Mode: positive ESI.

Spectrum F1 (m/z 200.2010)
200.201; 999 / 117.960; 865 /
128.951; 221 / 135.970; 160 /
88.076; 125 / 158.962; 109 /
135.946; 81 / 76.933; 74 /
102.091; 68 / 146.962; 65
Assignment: The ion is C12H26NO+. Much of the strong signal is not assigned to this ion. Retention 648 s.

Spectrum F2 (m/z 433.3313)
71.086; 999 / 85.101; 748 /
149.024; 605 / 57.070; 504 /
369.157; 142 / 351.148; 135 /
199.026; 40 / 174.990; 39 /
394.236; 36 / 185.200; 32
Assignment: Ion C27H45O4+, likely [M+H]+ of C27H44O4; structure open. Likely class: Benzene and substituted derivatives. (p = 0.91). Retention 677 s.
Candidates for C27H44O4 [M+H]+, with the chance of each: CC(C)CCCCCCCOC(=O)c1ccccc1C(=O)OCCCCCCC(C)C, p=0.14; 2-O-decyl 1-O-nonyl benzene-1,2-dicarboxylate, CCCCCCCCCCOC(=O)c1ccccc1C(=O)OCCCCCCCCC, p=0.09; not listed, p=0.77
Peak formulas, by exact mass: 57.070 = C4H9+; 71.086 = C5H11+; 85.101 = C6H13+; 149.024 = C8H5O3+

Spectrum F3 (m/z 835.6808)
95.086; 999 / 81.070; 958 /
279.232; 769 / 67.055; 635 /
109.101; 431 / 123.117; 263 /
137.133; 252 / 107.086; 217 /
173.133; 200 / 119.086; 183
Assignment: Small ions: 173.133 C13H17+, 137.133 C10H17+, 123.117 C9H15+, 119.086 C9H11+, 109.101 C8H13+, 107.086 C8H11+, 95.086 C7H11+, 81.070 C6H9+, 67.055 C5H7+. Retention 664 s.

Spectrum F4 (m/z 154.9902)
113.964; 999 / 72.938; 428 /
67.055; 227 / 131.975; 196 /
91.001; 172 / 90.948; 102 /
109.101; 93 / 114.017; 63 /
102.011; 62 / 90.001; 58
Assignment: Reads as iron adduct ion (FeC4H7N2O+). (p = 0.86). Retention 659 s.

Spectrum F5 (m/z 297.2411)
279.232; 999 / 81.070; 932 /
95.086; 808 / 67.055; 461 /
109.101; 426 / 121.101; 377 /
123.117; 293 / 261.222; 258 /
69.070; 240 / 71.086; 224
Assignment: Best ion formula, uncertain: C16H34NaO3+. Possibly formed in the source. (p = 0.79). Retention 661 s.
Peak formulas, by exact mass: 67.055 = C5H7+; 69.070 = C5H9+; 71.086 = C5H11+; 81.070 = C6H9+; 95.086 = C7H11+; 109.101 = C8H13+ loss of C8H21NaO3; 121.101 = C9H13+ loss of C7H21NaO3; 123.117 = C9H15+ loss of C7H19NaO3

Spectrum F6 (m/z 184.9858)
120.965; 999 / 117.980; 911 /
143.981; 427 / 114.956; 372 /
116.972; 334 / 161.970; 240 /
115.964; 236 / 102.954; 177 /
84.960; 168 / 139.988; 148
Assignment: Likely inorganic or metal-containing ion. (p = 0.80). Retention 653 s.

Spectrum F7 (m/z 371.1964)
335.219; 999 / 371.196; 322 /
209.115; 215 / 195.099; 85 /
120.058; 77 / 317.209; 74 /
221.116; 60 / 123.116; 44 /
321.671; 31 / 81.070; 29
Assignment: Ion C18H33ClNaO4+, likely [M+Na]+ of C18H33ClO4; structure open. (p = 0.74). Retention 641 s.
Peak formulas, by exact mass: 123.116 = C9H15+; 195.099 = C9H16NaO3+ loss of C9H17ClO; 209.115 = C10H18NaO3+ loss of C8H15ClO; 221.116 = C11H18NaO3+ loss of C7H15ClO; 335.219 = C18H32NaO4+ loss of HCl; 371.196 = C18H33ClNaO4+ (precursor)

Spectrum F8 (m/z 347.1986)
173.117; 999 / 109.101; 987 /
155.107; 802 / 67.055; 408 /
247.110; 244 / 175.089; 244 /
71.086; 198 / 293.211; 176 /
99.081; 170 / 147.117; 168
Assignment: Best ion formula, uncertain: C18H32ClO4+. Another ion of the same compound would help confirm this. (p = 0.66). Retention 635 s.
Peak formulas, by exact mass: 67.055 = C5H7+; 71.086 = C5H11+; 99.081 = C6H11O+; 109.101 = C8H13+; 147.117 = C11H15+; 155.107 = C9H15O2+ loss of C9H17ClO2; 173.117 = C9H17O3+ loss of C9H15ClO; 175.089 = C9H16ClO+ loss of C9H16O3; 247.110 = C12H20ClO3+ loss of C6H12O; 293.211 = C18H29O3+ loss of H3ClO

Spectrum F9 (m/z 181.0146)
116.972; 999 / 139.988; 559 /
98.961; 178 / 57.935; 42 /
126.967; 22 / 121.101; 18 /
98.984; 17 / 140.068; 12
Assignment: Likely inorganic or metal-containing ion. (p = 0.80). Retention 662 s.

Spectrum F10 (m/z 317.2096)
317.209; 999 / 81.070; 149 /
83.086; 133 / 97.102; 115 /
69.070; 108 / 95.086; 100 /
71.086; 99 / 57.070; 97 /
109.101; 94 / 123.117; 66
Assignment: Best ion formula, uncertain: C18H30NaO3+. Another ion of the same compound would help confirm this. (p = 0.75). Retention 645 s.
Peak formulas, by exact mass: 57.070 = C4H9+; 69.070 = C5H9+; 71.086 = C5H11+; 81.070 = C6H9+; 83.086 = C6H11+; 95.086 = C7H11+; 97.102 = C7H13+; 109.101 = C8H13+; 123.117 = C9H15+ loss of C9H15NaO3; 317.209 = C18H30NaO3+ (precursor)

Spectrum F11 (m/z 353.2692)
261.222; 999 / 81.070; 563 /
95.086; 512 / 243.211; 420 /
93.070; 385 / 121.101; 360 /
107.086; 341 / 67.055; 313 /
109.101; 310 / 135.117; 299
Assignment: A weak lead: MG 18:3, C21H36O4, [M+H]+. (p = 0.57). Retention 644 s.
Peak formulas, by exact mass: 67.055 = C5H7+; 81.070 = C6H9+; 93.070 = C7H9+; 95.086 = C7H11+; 107.086 = C8H11+; 109.101 = C8H13+; 121.101 = C9H13+; 135.117 = C10H15+; 243.211 = C18H27+ loss of C3H10O4; 261.222 = C18H29O+ loss of C3H8O3

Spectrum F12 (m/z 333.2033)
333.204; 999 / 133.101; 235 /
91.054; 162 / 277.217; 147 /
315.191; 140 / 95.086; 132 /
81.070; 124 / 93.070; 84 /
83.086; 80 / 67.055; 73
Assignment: Best ion formula, uncertain: C18H30NaO4+. Another ion of the same compound would help confirm this. (p = 0.84). Retention 642 s.
Peak formulas, by exact mass: 67.055 = C5H7+; 81.070 = C6H9+; 83.086 = C6H11+; 91.054 = C7H7+; 93.070 = C7H9+; 95.086 = C7H11+; 133.101 = C10H13+; 333.204 = C18H30NaO4+ (precursor)

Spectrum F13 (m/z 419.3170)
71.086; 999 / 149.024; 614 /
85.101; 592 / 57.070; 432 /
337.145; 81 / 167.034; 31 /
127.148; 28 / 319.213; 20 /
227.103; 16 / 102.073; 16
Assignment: Small ions: 85.101 C6H13+, 71.086 C5H11+. Formula candidates: C26H43O4+, score 0.41. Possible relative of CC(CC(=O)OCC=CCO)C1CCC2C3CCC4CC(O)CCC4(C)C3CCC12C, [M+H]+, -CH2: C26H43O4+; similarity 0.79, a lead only. Retention 663 s.

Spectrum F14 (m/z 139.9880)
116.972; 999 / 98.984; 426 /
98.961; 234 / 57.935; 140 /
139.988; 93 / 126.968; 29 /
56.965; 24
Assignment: Likely inorganic or metal-containing ion. (p = 0.80). Retention 642 s.

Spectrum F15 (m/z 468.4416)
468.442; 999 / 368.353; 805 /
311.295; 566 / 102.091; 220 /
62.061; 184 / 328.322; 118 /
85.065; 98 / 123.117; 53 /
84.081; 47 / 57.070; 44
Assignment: [M+H]+ of C29H57NO3; probably CCCCCCCCCCCCCCCCCC(=O)OCCN1C(C)(C)CC(O)CC1(C)C or a near isomer. Likely class: Fatty Acyls. (p = 0.72). Retention 655 s.
Candidates for C29H57NO3 [M+H]+, with the chance of each: CCCCCCCCCCCCCCCCCC(=O)OCCN1C(C)(C)CC(O)CC1(C)C, p=0.72; not listed, p=0.28
Peak formulas, by exact mass: 57.070 = C4H9+; 62.061 = C2H8NO+; 84.081 = C5H10N+; 85.065 = C5H9O+; 102.091 = C5H12NO+; 123.117 = C9H15+; 311.295 = C20H39O2+ loss of C9H19NO; 328.322 = C20H42NO2+ loss of C9H16O; 368.353 = C23H46NO2+ loss of C6H12O; 468.442 = C29H58NO3+ (precursor)

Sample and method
Instrument: Q Exactive
Study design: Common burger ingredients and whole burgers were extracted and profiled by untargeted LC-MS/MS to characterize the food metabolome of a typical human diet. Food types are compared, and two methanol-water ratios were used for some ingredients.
Material: Pickles
Extract: methanol-water 1:1
Method: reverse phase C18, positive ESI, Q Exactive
Title: Burger ingredients common human diet
